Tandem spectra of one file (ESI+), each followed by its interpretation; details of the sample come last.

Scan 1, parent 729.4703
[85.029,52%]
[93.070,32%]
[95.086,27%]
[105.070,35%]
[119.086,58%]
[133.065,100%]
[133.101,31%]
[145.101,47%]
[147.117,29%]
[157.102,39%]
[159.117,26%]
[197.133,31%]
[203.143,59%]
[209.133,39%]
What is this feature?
Best ion formula, uncertain: C46H65O7+. Confidence 0.74. RT 7.9 min.
Peaks: m/z 85.029 C4H5O2+; m/z 93.070 C7H9+; m/z 95.086 C7H11+; m/z 105.070 C8H9+; m/z 119.086 C9H11+; m/z 133.065 C9H9O+; m/z 133.101 C10H13+; m/z 145.101 C11H13+; m/z 147.117 C11H15+; m/z 157.102 C12H13+; m/z 159.117 C12H15+; m/z 197.133 C15H17+; m/z 203.143 C14H19O+; m/z 209.133 C16H17+

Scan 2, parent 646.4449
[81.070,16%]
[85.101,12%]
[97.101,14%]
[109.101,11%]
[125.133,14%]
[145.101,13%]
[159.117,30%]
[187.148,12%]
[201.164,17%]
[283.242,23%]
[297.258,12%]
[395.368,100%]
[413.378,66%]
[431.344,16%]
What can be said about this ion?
Candidate ion formulas, none certain: C34H65NO8P+ (score 0.77, explains 95%). The first would be C34H64NO8P as [M+H]+. Under C34H65NO8P+: fragment formulas: 413.378 C29H49O+, 297.258 C22H33+, 283.242 C21H31+, 201.164 C15H21+, 187.148 C14H19+, 159.117 C12H15+, 145.101 C11H13+, 125.133 C9H17+, 109.101 C8H13+, 97.101 C7H13+, 85.101 C6H13+, 81.070 C6H9+. RT 7.9 min.

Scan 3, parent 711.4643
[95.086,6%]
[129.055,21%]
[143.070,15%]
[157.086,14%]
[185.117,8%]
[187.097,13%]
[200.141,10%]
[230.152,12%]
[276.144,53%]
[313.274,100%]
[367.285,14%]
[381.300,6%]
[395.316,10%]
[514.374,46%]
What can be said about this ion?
Best ion formula, uncertain: C46H63O6+. This ion alone may not settle the call. Confidence 0.59. RT 7.9 min.
Peaks: m/z 95.086 C7H11+; m/z 129.055 C6H9O3+; m/z 143.070 C7H11O3+; m/z 157.086 C8H13O3+; m/z 185.117 C10H17O3+; m/z 187.097 C9H15O4+; m/z 313.274 C19H37O3+; m/z 367.285 C22H39O4+; m/z 381.300 C23H41O4+; m/z 395.316 C24H43O4+

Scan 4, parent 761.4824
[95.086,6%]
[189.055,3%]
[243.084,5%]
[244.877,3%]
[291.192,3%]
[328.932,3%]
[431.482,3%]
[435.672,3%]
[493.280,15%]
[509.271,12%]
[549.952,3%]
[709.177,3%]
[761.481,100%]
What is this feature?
Best ion formula, uncertain: C41H70NaO11+. Confidence 0.63. RT 7.9 min.
Peaks: m/z 95.086 C7H11+; m/z 189.055 C11H9O3+; m/z 243.084 C9H16NaO6+; m/z 493.280 C27H41O8+; m/z 509.271 C25H42NaO9+; m/z 761.481 precursor

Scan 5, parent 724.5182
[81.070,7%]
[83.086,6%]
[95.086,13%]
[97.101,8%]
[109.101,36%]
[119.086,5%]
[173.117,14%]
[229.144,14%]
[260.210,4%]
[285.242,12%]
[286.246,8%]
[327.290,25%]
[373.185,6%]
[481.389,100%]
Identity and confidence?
Small ions: 173.117 C9H17O3+, 109.101 C8H13+, 97.101 C7H13+, 95.086 C7H11+, 83.086 C6H11+, 81.070 C6H9+. RT 8.0 min.

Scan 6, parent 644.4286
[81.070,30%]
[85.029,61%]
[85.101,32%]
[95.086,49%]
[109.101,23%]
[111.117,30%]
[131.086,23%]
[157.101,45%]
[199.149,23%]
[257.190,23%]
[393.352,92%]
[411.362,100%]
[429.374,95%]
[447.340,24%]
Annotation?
Candidate ion formulas, none certain: C34H63NO8P+ (score 0.50, explains 100%); C36H58N3O7+ (score 0.10, explains 96%). Small ions: 157.101 C12H13+, 131.086 C10H11+, 111.117 C8H15+, 109.101 C8H13+, 95.086 C7H11+, 85.101 C6H13+, 85.029 C4H5O2+, 81.070 C6H9+. RT 8.0 min.

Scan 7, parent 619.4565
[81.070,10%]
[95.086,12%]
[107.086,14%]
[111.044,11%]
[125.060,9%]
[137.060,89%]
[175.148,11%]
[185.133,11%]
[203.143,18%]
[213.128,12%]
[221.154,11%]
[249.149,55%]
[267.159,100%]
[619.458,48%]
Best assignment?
Candidate ion formulas, none certain: C37H63O7+ (score 0.75, explains 100%). The first would be C37H62O7 as [M+H]+. Under C37H63O7+: main product ions: 267.159 C15H23O4+, 249.149 C15H21O3+, 221.154 C14H21O2+, 213.128 C15H17O+, 203.143 C14H19O+, 185.133 C14H17+, 175.148 C13H19+, 137.060 C8H9O2+, 125.060 C7H9O2+, 111.044 C6H7O2+, 107.086 C8H11+, 95.086 C7H11+, 81.070 C6H9+. RT 8.0 min.

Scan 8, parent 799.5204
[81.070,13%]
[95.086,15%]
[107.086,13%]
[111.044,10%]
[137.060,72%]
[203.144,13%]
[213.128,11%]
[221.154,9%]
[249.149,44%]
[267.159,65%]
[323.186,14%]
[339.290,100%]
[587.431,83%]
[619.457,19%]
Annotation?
Neutral losses: C6H12O6 to 619.457. Small ions: 111.044 C6H7O2+, 107.086 C8H11+, 95.086 C7H11+, 81.070 C6H9+. RT 8.0 min.

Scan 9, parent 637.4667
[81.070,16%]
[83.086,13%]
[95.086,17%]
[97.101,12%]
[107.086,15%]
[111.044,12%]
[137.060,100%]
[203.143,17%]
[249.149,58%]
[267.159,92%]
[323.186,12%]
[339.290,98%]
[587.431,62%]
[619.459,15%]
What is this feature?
Candidate ion formulas, none certain: C37H65O8+ (score 0.83, explains 93%). The first would be C37H64O8 as [M+H]+. Under C37H65O8+: fragments: 619.459 C37H63O7+, 587.431 C36H59O6+, 339.290 C21H39O3+, 323.186 C18H27O5+, 267.159 C15H23O4+, 249.149 C15H21O3+, 203.143 C14H19O+, 137.060 C8H9O2+, 111.044 C6H7O2+, 107.086 C8H11+, 97.101 C7H13+, 95.086 C7H11+, 83.086 C6H11+, 81.070 C6H9+. RT 8.0 min.

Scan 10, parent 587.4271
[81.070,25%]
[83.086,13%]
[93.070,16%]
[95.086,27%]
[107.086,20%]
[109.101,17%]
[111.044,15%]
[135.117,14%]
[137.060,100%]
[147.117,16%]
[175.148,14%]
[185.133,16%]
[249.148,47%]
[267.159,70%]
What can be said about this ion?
Candidate ion formulas, none certain: C31H59N2O8+ (score 0.66, explains 100%). The first would be C31H55NO8 as [M+NH4]+. Under C31H59N2O8+: assigned ions: 267.159 C15H23O4+, 249.148 C15H21O3+, 185.133 C14H17+, 175.148 C13H19+, 147.117 C11H15+, 137.060 C8H9O2+, 135.117 C10H15+, 111.044 C6H7O2+, 109.101 C8H13+, 107.086 C8H11+, 95.086 C7H11+, 93.070 C7H9+, 83.086 C6H11+, 81.070 C6H9+. RT 8.0 min.

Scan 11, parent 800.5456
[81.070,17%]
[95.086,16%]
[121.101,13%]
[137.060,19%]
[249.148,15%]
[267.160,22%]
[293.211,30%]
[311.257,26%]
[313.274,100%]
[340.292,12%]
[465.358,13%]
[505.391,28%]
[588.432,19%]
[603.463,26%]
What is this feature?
Small ions: 121.101 C9H13+, 95.086 C7H11+, 81.070 C6H9+. RT 8.1 min.

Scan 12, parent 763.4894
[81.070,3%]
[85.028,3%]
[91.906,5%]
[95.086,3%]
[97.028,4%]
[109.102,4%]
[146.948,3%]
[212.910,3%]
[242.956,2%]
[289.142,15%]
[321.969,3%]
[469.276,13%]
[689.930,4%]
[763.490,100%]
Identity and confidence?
Small ions: 109.102 C8H13+, 97.028 C5H5O2+, 95.086 C7H11+, 85.028 C4H5O2+, 81.070 C6H9+. RT 8.1 min.

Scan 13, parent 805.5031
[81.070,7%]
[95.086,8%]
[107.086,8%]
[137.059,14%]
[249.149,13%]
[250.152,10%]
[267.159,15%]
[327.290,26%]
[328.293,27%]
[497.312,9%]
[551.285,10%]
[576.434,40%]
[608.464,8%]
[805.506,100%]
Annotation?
Small ions: 107.086 C8H11+, 95.086 C7H11+, 81.070 C6H9+. RT 8.1 min.

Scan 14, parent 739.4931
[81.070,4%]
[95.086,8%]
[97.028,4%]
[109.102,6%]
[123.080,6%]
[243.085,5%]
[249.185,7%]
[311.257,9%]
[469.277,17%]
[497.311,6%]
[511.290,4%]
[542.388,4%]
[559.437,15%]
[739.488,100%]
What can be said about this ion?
Small ions: 109.102 C8H13+, 95.086 C7H11+, 81.070 C6H9+. RT 8.1 min.

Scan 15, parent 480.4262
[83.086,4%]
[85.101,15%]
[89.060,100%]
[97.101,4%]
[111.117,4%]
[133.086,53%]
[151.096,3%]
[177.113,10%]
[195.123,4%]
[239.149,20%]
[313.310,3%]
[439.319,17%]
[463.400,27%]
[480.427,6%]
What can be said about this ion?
[M+NH4]+ of C26H54O6; a weak lead is 2-[2-[2-[2-(2-hexadecoxyethoxy)ethoxy]ethoxy]ethoxy]ethanol, CCCCCCCCCCCCCCCCOCCOCCOCCOCCOCCO or something close to it. Class: Organooxygen compounds. Confidence 0.69. RT 8.1 min.
Peaks: m/z 83.086 C6H11+; m/z 85.101 C6H13+; m/z 97.101 C7H13+; m/z 111.117 C8H15+; m/z 195.123 C8H19O5+; m/z 239.149 C10H23O6+; m/z 463.400 C26H55O6+; m/z 480.427 precursor
Possible structures for C26H54O6 [M+NH4]+ (probability): 2-[2-[2-[2-(2-hexadecoxyethoxy)ethoxy]ethoxy]ethoxy]ethanol, CCCCCCCCCCCCCCCCOCCOCCOCCOCCOCCO: 0.69; not listed: 0.31

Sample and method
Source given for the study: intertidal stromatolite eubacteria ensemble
Acquired on: Q Exactive
Preparation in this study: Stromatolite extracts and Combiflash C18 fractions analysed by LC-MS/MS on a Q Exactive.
Setting: intertidal pool
Study: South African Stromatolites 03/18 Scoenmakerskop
